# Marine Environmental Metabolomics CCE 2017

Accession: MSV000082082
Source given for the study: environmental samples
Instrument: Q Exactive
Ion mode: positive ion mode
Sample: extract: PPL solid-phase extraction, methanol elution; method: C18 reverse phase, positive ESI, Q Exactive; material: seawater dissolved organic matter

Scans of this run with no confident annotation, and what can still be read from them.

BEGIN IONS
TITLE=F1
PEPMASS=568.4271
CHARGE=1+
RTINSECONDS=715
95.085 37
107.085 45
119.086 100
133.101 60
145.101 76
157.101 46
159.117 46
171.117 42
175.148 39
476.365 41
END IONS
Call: Small ions: 171.117 C13H15+, 159.117 C12H15+, 157.101 C12H13+, 145.101 C11H13+, 133.101 C10H13+, 119.086 C9H11+, 107.085 C8H11+, 95.085 C7H11+. Candidate ion formulas, none certain: C36H59NO2P+, score 0.14. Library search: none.

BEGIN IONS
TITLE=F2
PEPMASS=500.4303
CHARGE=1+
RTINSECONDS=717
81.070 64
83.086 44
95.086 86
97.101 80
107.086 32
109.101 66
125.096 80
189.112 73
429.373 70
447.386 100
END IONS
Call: Tentative composition C29H58NO5+.
Assigned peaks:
  m/z 81.070 C6H9+
  m/z 83.086 C6H11+
  m/z 95.086 C7H11+
  m/z 97.101 C7H13+
  m/z 107.086 C8H11+
  m/z 109.101 C8H13+
  m/z 125.096 C8H13O+
  m/z 189.112 C9H17O4+
  m/z 429.373 C29H49O2+ (loss of H9NO3)

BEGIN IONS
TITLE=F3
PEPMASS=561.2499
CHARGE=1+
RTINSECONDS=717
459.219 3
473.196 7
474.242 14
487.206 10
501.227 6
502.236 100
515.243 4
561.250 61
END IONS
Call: Tentative composition C34H33N4O4+. A better scan would help confirm this.
Assigned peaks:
  m/z 473.196 C30H25N4O2+ (loss of C4H8O2)
  m/z 474.242 C33H32NO2+ (loss of CHN3O2)
  m/z 501.227 C32H29N4O2+ (loss of C2H4O2)
  m/z 502.236 C32H30N4O2+•
  m/z 515.243 C33H31N4O2+ (loss of CH2O2)
  m/z 561.250 precursor
